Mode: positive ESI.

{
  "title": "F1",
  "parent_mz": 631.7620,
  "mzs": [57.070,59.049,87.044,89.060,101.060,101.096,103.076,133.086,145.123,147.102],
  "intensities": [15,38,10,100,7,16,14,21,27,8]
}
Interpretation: By mass alone: 145.123 C8H17O2+, 133.086 C6H13O3+, 103.076 C5H11O2+, 101.096 C6H13O+, 101.060 C5H9O2+, 89.060 C4H9O2+, 87.044 C4H7O2+, 59.049 C3H7O+, 57.070 C4H9+. Commonly read as 133.086 (polyethylene glycol unit), 89.060 (polyethylene glycol unit), though other structures fit. Elutes at 1207 s.

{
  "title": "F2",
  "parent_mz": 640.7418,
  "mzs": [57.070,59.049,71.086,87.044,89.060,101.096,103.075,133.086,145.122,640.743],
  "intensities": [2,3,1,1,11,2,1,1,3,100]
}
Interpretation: By mass alone: 101.096 C6H13O+, 89.060 C4H9O2+, 87.044 C4H7O2+, 71.086 C5H11+, 59.049 C3H7O+, 57.070 C4H9+. Commonly read as 89.060 (polyethylene glycol unit), though other structures fit. Elutes at 1207 s.

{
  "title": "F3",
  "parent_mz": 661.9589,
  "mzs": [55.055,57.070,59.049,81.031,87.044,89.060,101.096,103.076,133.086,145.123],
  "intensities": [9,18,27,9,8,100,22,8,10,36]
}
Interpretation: By mass alone: 145.123 C8H17O2+, 103.076 C5H11O2+, 101.096 C6H13O+, 89.060 C4H9O2+, 87.044 C4H7O2+, 59.049 C3H7O+, 57.070 C4H9+, 55.055 C4H7+. Commonly read as 89.060 (polyethylene glycol unit), though other structures fit. Elutes at 1208 s.

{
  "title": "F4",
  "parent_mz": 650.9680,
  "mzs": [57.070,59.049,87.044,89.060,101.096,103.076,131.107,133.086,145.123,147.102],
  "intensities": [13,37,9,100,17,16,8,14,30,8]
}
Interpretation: By mass alone: 147.102 C7H15O3+, 145.123 C8H17O2+, 131.107 C7H15O2+, 103.076 C5H11O2+, 101.096 C6H13O+, 89.060 C4H9O2+, 87.044 C4H7O2+, 59.049 C3H7O+, 57.070 C4H9+. Commonly read as 89.060 (polyethylene glycol unit), though other structures fit. Elutes at 1208 s.

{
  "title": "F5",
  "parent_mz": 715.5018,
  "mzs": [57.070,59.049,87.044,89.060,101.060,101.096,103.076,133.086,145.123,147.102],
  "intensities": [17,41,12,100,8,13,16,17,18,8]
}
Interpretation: By mass alone: 145.123 C8H17O2+, 133.086 C6H13O3+, 103.076 C5H11O2+, 101.096 C6H13O+, 101.060 C5H9O2+, 89.060 C4H9O2+, 87.044 C4H7O2+, 59.049 C3H7O+, 57.070 C4H9+. Commonly read as 133.086 (polyethylene glycol unit), 89.060 (polyethylene glycol unit), though other structures fit. Candidate ion formulas, none certain: C38H72N2O8P+, score 0.19; C39H71O11+, score 0.19. Elutes at 1209 s.

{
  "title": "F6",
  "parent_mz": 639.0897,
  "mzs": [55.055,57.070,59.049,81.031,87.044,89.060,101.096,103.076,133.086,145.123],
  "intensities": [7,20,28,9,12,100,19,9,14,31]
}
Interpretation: Candidate ion formulas, none certain: C19H27O24+, score 0.86. Top candidate: [M+H]+ of C19H26O24. Under C19H27O24+: assigned ions: 145.123 C8H17O2+, 133.086 C6H13O3+, 103.076 C5H11O2+, 101.096 C6H13O+, 89.060 C4H9O2+, 87.044 C4H7O2+, 59.049 C3H7O+, 57.070 C4H9+, 55.055 C4H7+. Elutes at 1209 s.

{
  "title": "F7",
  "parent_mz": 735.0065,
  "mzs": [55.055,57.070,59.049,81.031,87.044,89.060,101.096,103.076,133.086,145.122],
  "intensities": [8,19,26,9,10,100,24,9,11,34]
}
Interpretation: By mass alone: 103.076 C5H11O2+, 101.096 C6H13O+, 89.060 C4H9O2+, 87.044 C4H7O2+, 59.049 C3H7O+, 57.070 C4H9+, 55.055 C4H7+. Commonly read as 89.060 (polyethylene glycol unit), though other structures fit. Elutes at 1210 s.

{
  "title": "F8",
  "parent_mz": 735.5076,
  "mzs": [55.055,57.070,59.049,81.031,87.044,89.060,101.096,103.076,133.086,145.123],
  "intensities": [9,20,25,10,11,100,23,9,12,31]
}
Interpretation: By mass alone: 145.123 C8H17O2+, 133.086 C6H13O3+, 103.076 C5H11O2+, 101.096 C6H13O+, 89.060 C4H9O2+, 87.044 C4H7O2+, 59.049 C3H7O+, 57.070 C4H9+, 55.055 C4H7+. Commonly read as 89.060 (polyethylene glycol unit), though other structures fit. Candidate ion formulas, none certain: C42H71O10+, score 0.10. Elutes at 1211 s.

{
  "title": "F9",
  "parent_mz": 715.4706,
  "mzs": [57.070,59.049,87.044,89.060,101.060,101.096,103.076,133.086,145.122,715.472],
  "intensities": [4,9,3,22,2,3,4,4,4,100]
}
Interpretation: By mass alone: 103.076 C5H11O2+, 101.096 C6H13O+, 101.060 C5H9O2+, 89.060 C4H9O2+, 87.044 C4H7O2+, 59.049 C3H7O+, 57.070 C4H9+. Commonly read as 89.060 (polyethylene glycol unit), though other structures fit. Elutes at 1212 s.

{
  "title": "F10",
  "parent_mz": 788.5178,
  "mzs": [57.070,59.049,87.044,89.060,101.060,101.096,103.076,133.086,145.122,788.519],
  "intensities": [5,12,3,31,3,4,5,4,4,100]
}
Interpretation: By mass alone: 103.076 C5H11O2+, 101.096 C6H13O+, 101.060 C5H9O2+, 89.060 C4H9O2+, 87.044 C4H7O2+, 59.049 C3H7O+, 57.070 C4H9+. Commonly read as 89.060 (polyethylene glycol unit), though other structures fit. Elutes at 1214 s.

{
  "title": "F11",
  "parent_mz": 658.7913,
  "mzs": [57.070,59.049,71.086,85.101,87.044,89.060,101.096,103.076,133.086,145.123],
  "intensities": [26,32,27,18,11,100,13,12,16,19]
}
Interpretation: By mass alone: 145.123 C8H17O2+, 103.076 C5H11O2+, 101.096 C6H13O+, 89.060 C4H9O2+, 87.044 C4H7O2+, 85.101 C6H13+, 71.086 C5H11+, 59.049 C3H7O+, 57.070 C4H9+. Commonly read as 89.060 (polyethylene glycol unit), though other structures fit. Elutes at 1215 s.

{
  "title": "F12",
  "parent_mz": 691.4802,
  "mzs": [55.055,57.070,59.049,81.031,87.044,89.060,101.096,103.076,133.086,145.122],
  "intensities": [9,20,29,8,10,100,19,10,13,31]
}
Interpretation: By mass alone: 103.076 C5H11O2+, 101.096 C6H13O+, 89.060 C4H9O2+, 87.044 C4H7O2+, 59.049 C3H7O+, 57.070 C4H9+, 55.055 C4H7+. Commonly read as 89.060 (polyethylene glycol unit), though other structures fit. Candidate ion formulas, none certain: C40H67O9+, score 0.29. Elutes at 1218 s.

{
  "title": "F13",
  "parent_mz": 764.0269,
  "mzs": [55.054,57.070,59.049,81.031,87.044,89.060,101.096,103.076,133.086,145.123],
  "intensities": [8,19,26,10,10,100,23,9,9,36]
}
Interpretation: By mass alone: 133.086 C6H13O3+, 103.076 C5H11O2+, 101.096 C6H13O+, 89.060 C4H9O2+, 87.044 C4H7O2+, 59.049 C3H7O+, 57.070 C4H9+, 55.054 C4H7+. Commonly read as 89.060 (polyethylene glycol unit), though other structures fit. Elutes at 1218 s.

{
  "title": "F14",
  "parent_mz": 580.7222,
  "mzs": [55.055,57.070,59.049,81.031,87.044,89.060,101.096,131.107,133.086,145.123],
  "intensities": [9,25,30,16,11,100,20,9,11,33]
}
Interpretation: By mass alone: 145.123 C8H17O2+, 101.096 C6H13O+, 89.060 C4H9O2+, 87.044 C4H7O2+, 59.049 C3H7O+, 57.070 C4H9+, 55.055 C4H7+. Commonly read as 89.060 (polyethylene glycol unit), though other structures fit. Elutes at 1220 s.

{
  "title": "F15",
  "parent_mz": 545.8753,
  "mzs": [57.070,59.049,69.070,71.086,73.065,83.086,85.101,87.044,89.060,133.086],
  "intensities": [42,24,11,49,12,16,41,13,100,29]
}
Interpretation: By mass alone: 89.060 C4H9O2+, 87.044 C4H7O2+, 85.101 C6H13+, 83.086 C6H11+, 73.065 C4H9O+, 71.086 C5H11+, 69.070 C5H9+, 59.049 C3H7O+, 57.070 C4H9+. Commonly read as 89.060 (polyethylene glycol unit), though other structures fit. Elutes at 1220 s.

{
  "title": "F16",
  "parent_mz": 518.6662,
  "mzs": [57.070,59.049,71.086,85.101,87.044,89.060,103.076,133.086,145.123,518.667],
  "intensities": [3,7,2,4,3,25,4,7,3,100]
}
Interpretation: By mass alone: 145.123 C8H17O2+, 133.086 C6H13O3+, 103.076 C5H11O2+, 89.060 C4H9O2+, 87.044 C4H7O2+, 85.101 C6H13+, 71.086 C5H11+, 59.049 C3H7O+, 57.070 C4H9+. Commonly read as 133.086 (polyethylene glycol unit), 89.060 (polyethylene glycol unit), though other structures fit. Elutes at 1221 s.

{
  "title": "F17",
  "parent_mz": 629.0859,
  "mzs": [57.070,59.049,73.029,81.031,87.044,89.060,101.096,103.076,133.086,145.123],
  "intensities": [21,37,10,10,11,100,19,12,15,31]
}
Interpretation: By mass alone: 145.123 C8H17O2+, 133.086 C6H13O3+, 103.076 C5H11O2+, 101.096 C6H13O+, 89.060 C4H9O2+, 87.044 C4H7O2+, 73.029 C3H5O2+, 59.049 C3H7O+, 57.070 C4H9+. Commonly read as 133.086 (polyethylene glycol unit), 89.060 (polyethylene glycol unit), though other structures fit. Elutes at 1221 s.

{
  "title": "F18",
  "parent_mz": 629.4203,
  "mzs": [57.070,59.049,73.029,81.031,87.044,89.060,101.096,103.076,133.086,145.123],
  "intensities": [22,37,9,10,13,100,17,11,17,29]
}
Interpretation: By mass alone: 145.123 C8H17O2+, 103.076 C5H11O2+, 101.096 C6H13O+, 89.060 C4H9O2+, 87.044 C4H7O2+, 73.029 C3H5O2+, 59.049 C3H7O+, 57.070 C4H9+. Commonly read as 89.060 (polyethylene glycol unit), though other structures fit. Elutes at 1221 s.

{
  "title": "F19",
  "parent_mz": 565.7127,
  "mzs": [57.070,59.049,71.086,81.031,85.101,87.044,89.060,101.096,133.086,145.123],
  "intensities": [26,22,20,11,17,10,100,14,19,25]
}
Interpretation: By mass alone: 145.123 C8H17O2+, 133.086 C6H13O3+, 101.096 C6H13O+, 89.060 C4H9O2+, 87.044 C4H7O2+, 85.101 C6H13+, 71.086 C5H11+, 59.049 C3H7O+, 57.070 C4H9+. Commonly read as 133.086 (polyethylene glycol unit), 89.060 (polyethylene glycol unit), though other structures fit. Elutes at 1221 s.

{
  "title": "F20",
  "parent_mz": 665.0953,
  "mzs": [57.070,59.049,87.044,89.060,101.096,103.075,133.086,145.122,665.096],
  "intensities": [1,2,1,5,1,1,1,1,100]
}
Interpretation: By mass alone: 101.096 C6H13O+, 89.060 C4H9O2+, 87.044 C4H7O2+, 59.049 C3H7O+, 57.070 C4H9+. Commonly read as 89.060 (polyethylene glycol unit), though other structures fit. Candidate ion formulas, none certain: C28H25O19+, score 0.37. Elutes at 1225 s.

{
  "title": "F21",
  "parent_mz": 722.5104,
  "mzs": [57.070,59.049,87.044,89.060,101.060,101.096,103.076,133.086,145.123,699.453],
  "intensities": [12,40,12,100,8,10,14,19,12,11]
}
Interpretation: By mass alone: 133.086 C6H13O3+, 103.076 C5H11O2+, 101.096 C6H13O+, 101.060 C5H9O2+, 89.060 C4H9O2+, 87.044 C4H7O2+, 59.049 C3H7O+, 57.070 C4H9+. Commonly read as 133.086 (polyethylene glycol unit), 89.060 (polyethylene glycol unit), though other structures fit. Elutes at 1226 s.

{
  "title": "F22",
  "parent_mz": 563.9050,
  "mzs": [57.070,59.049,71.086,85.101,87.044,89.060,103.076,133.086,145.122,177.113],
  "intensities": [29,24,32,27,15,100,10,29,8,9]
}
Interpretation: By mass alone: 133.086 C6H13O3+, 103.076 C5H11O2+, 89.060 C4H9O2+, 87.044 C4H7O2+, 85.101 C6H13+, 71.086 C5H11+, 59.049 C3H7O+, 57.070 C4H9+. Commonly read as 133.086 (polyethylene glycol unit), 89.060 (polyethylene glycol unit), though other structures fit. Elutes at 1226 s.

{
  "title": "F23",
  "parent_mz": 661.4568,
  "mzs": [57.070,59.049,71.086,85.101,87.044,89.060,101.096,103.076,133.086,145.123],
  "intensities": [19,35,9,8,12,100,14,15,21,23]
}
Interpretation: By mass alone: 145.123 C8H17O2+, 133.086 C6H13O3+, 103.076 C5H11O2+, 101.096 C6H13O+, 89.060 C4H9O2+, 87.044 C4H7O2+, 85.101 C6H13+, 71.086 C5H11+, 59.049 C3H7O+, 57.070 C4H9+. Commonly read as 133.086 (polyethylene glycol unit), 89.060 (polyethylene glycol unit), though other structures fit. Elutes at 1226 s.

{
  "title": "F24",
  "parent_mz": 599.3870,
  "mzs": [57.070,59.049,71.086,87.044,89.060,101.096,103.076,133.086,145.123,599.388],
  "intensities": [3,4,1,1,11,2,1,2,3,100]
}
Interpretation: By mass alone: 145.123 C8H17O2+, 103.076 C5H11O2+, 101.096 C6H13O+, 89.060 C4H9O2+, 87.044 C4H7O2+, 71.086 C5H11+, 59.049 C3H7O+, 57.070 C4H9+. Commonly read as 89.060 (polyethylene glycol unit), though other structures fit. Elutes at 1227 s.

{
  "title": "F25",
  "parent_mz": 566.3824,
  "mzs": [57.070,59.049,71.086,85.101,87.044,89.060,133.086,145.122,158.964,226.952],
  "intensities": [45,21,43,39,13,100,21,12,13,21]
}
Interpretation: By mass alone: 133.086 C6H13O3+, 89.060 C4H9O2+, 87.044 C4H7O2+, 85.101 C6H13+, 71.086 C5H11+, 59.049 C3H7O+, 57.070 C4H9+. Commonly read as 133.086 (polyethylene glycol unit), 89.060 (polyethylene glycol unit), though other structures fit. Elutes at 1228 s.

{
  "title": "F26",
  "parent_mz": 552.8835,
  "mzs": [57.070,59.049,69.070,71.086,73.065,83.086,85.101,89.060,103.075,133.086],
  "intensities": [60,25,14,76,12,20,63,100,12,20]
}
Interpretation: By mass alone: 89.060 C4H9O2+, 85.101 C6H13+, 83.086 C6H11+, 73.065 C4H9O+, 71.086 C5H11+, 69.070 C5H9+, 59.049 C3H7O+, 57.070 C4H9+. Commonly read as 89.060 (polyethylene glycol unit), though other structures fit. Elutes at 1229 s.

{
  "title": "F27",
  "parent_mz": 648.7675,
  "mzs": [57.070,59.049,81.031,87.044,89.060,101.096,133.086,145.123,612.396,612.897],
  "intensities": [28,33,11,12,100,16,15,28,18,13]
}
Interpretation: By mass alone: 145.123 C8H17O2+, 133.086 C6H13O3+, 101.096 C6H13O+, 89.060 C4H9O2+, 87.044 C4H7O2+, 59.049 C3H7O+, 57.070 C4H9+. Commonly read as 133.086 (polyethylene glycol unit), 89.060 (polyethylene glycol unit), though other structures fit. Elutes at 1229 s.

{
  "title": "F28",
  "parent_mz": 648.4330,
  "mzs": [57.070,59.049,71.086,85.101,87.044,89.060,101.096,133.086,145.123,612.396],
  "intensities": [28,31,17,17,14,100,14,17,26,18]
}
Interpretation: By mass alone: 145.123 C8H17O2+, 101.096 C6H13O+, 89.060 C4H9O2+, 87.044 C4H7O2+, 85.101 C6H13+, 71.086 C5H11+, 59.049 C3H7O+, 57.070 C4H9+. Commonly read as 89.060 (polyethylene glycol unit), though other structures fit. Candidate ion formulas, none certain: C33H62NO11+, score 0.45. Elutes at 1229 s.

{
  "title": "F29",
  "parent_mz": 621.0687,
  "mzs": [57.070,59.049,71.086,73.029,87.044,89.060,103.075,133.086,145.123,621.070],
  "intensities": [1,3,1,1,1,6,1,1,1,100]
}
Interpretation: Candidate ion formulas, none certain: C30H21O13S+, score 0.52. Under C30H21O13S+: fragment formulas: 87.044 C4H7O2+, 73.029 C3H5O2+, 59.049 C3H7O+. Elutes at 1232 s.

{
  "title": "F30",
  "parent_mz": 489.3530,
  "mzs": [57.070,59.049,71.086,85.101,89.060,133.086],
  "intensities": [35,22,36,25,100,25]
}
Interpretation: By mass alone: 89.060 C4H9O2+, 85.101 C6H13+, 71.086 C5H11+, 59.049 C3H7O+, 57.070 C4H9+. Commonly read as 89.060 (polyethylene glycol unit), though other structures fit. Elutes at 1235 s.

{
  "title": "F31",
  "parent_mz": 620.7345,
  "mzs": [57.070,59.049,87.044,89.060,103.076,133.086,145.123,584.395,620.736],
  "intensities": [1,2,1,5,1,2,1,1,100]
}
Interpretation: By mass alone: 145.123 C8H17O2+, 103.076 C5H11O2+, 89.060 C4H9O2+, 87.044 C4H7O2+, 59.049 C3H7O+, 57.070 C4H9+. Commonly read as 89.060 (polyethylene glycol unit), though other structures fit. Elutes at 1235 s.

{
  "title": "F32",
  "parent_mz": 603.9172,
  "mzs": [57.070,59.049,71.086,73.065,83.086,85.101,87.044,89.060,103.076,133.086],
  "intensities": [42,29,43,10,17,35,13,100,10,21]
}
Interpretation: By mass alone: 103.076 C5H11O2+, 89.060 C4H9O2+, 87.044 C4H7O2+, 85.101 C6H13+, 83.086 C6H11+, 73.065 C4H9O+, 71.086 C5H11+, 59.049 C3H7O+, 57.070 C4H9+. Commonly read as 89.060 (polyethylene glycol unit), though other structures fit. Elutes at 1235 s.

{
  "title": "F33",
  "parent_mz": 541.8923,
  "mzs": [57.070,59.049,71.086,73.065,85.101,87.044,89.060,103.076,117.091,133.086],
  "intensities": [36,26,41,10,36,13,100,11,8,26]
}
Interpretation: By mass alone: 103.076 C5H11O2+, 89.060 C4H9O2+, 87.044 C4H7O2+, 85.101 C6H13+, 73.065 C4H9O+, 71.086 C5H11+, 59.049 C3H7O+, 57.070 C4H9+. Commonly read as 89.060 (polyethylene glycol unit), though other structures fit. Elutes at 1241 s.

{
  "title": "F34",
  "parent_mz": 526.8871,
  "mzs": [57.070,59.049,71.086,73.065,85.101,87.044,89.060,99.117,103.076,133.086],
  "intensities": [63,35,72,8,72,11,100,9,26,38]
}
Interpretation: By mass alone: 133.086 C6H13O3+, 103.076 C5H11O2+, 99.117 C7H15+, 89.060 C4H9O2+, 87.044 C4H7O2+, 85.101 C6H13+, 73.065 C4H9O+, 71.086 C5H11+, 59.049 C3H7O+, 57.070 C4H9+. Commonly read as 133.086 (polyethylene glycol unit), 89.060 (polyethylene glycol unit), though other structures fit. Elutes at 1241 s.

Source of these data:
Mass spectrometer: Q Exactive HF
Extract: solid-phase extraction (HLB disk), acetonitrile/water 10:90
Material: river surface water
Method: LC-HRMS Q Exactive HF, positive mode
Setting: river, Luxembourg monitoring
Project: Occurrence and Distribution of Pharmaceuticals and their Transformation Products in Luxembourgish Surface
